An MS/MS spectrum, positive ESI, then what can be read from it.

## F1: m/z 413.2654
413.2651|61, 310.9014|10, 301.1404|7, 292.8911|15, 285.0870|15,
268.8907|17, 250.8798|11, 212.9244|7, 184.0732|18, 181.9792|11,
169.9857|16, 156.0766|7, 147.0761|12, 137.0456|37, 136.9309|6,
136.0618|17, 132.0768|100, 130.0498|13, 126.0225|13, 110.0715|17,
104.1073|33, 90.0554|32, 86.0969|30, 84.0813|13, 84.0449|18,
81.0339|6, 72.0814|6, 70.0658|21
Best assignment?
Small ions: 147.0761 C5H11N2O3+, 130.0498 C5H8NO3+, 104.1073 C5H14NO+, 90.0554 C3H8NO2+, 86.0969 C5H12N+, 84.0813 C5H10N+, 84.0449 C4H6NO+, 70.0658 C4H8N+. Commonly read as 104.1073 (choline), 84.0449 (glutamate or glutamine fragment), 70.0658 (proline immonium), though other structures fit. Retention 40 s.

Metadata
Organism or sample type: Mus musculus
MS platform: Q Exactive
Study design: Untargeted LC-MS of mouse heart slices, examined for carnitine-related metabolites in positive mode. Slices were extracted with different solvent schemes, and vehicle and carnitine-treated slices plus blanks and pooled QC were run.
Latitude and longitude as deposited: 35.19 N, 97.44 W
Extract: methanol-water (1:1)
Method: C8 column, positive mode, Q Exactive
Material: heart slices
Title: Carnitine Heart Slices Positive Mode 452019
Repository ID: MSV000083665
